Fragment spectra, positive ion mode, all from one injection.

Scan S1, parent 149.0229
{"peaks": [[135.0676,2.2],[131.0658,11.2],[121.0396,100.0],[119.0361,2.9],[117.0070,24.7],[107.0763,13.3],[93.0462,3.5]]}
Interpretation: Tentative composition C8H5O3+. This scan alone may not settle the call. Some main peaks are unassigned, so the spectrum may be mixed. It comes off at 468 s.

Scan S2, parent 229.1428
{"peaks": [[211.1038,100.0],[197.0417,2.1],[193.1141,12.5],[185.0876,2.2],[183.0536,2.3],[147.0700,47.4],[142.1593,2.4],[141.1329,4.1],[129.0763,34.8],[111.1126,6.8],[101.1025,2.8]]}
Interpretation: Tentative composition C12H21O4+. This scan alone may not settle the call. Some main peaks are unassigned, so the spectrum may be mixed. It comes off at 468 s.

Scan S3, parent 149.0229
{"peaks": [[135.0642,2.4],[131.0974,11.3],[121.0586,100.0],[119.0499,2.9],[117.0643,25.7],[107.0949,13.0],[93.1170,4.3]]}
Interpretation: Tentative composition C8H5O3+. This scan alone may not settle the call. Some main peaks are unassigned, so the spectrum may be mixed. It comes off at 469 s.

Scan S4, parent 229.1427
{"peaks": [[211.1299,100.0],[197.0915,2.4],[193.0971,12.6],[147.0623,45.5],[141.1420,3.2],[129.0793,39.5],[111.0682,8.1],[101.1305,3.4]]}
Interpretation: Ion C12H21O4+, likely [M+H]+ of C12H20O4; structure open. It comes off at 470 s.

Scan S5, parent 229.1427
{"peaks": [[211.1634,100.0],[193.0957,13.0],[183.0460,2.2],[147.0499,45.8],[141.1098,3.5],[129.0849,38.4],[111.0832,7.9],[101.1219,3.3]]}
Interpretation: Tentative composition C12H21O4+. This scan alone may not settle the call. Some main peaks are unassigned, so the spectrum may be mixed. It comes off at 471 s.

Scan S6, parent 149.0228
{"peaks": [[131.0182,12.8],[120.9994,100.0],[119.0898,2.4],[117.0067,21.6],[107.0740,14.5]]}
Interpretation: Tentative composition C8H5O3+. This scan alone may not settle the call. Some main peaks are unassigned, so the spectrum may be mixed. It comes off at 471 s.

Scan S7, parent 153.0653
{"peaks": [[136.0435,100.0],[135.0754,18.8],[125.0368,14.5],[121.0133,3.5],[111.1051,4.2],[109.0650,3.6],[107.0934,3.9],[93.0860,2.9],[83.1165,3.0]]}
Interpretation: Tentatively N1-Methyl-4-pyridone-3-carboxamide, Cn1ccc(=O)c(C(N)=O)c1 (C7H8N2O2, [M+H]+). Some main peaks are unassigned, so the spectrum may be mixed. It comes off at 471 s.

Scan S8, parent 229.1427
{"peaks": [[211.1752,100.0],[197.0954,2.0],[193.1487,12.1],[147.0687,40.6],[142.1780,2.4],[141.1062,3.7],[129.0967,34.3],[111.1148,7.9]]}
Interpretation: Composition C12H21O4+; not identified further. This scan alone may not settle the call. Some main peaks are unassigned, so the spectrum may be mixed. It comes off at 472 s.

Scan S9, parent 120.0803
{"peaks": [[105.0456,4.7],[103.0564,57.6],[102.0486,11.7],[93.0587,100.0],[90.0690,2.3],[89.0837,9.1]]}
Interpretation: Tentative composition C8H10N+. (p = 0.66). It comes off at 473 s.

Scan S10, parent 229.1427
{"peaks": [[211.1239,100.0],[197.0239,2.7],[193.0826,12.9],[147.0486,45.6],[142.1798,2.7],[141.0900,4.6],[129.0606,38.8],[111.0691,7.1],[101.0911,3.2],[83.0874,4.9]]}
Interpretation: Tentative composition C12H21O4+. This scan alone may not settle the call. Some main peaks are unassigned, so the spectrum may be mixed. It comes off at 473 s.

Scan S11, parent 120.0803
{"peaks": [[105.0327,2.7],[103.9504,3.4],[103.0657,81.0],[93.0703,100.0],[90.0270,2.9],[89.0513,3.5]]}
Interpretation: Neutral losses: HCN to 93.0703. Tentative composition C8H10N+. (p = 0.90). It comes off at 474 s.

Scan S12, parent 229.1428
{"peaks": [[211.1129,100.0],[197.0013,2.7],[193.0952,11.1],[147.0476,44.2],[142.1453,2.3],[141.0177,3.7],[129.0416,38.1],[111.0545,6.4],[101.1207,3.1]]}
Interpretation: Tentative composition C12H21O4+. This scan alone may not settle the call. Some main peaks are unassigned, so the spectrum may be mixed. It comes off at 474 s.

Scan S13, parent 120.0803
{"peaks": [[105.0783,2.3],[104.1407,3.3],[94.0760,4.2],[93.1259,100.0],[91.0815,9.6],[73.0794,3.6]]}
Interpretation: Tentative composition C8H10N+. This scan alone may not settle the call. Some main peaks are unassigned, so the spectrum may be mixed. It comes off at 475 s.

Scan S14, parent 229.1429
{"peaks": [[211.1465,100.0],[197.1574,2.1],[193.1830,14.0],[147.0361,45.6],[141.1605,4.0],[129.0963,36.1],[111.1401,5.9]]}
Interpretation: Tentative composition C12H21O4+. This scan alone may not settle the call. Some main peaks are unassigned, so the spectrum may be mixed. It comes off at 475 s.

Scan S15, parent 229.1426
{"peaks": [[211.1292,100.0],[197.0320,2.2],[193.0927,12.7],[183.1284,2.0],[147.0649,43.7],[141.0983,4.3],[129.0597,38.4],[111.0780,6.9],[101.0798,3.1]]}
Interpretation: Tentative composition C12H21O4+. This scan alone may not settle the call. It comes off at 476 s.

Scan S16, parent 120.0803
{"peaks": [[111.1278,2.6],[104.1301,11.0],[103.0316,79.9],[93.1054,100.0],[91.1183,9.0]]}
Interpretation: Tentative composition C8H10N+. This scan alone may not settle the call. Some main peaks are unassigned, so the spectrum may be mixed. It comes off at 490 s.

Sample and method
Sample origin: Homo sapiens
Instrument: LTQ Orbitrap Velos (Thermo Scientific)
Preparation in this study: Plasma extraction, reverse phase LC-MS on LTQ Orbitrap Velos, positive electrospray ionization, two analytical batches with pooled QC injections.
Material: maternal plasma
Title: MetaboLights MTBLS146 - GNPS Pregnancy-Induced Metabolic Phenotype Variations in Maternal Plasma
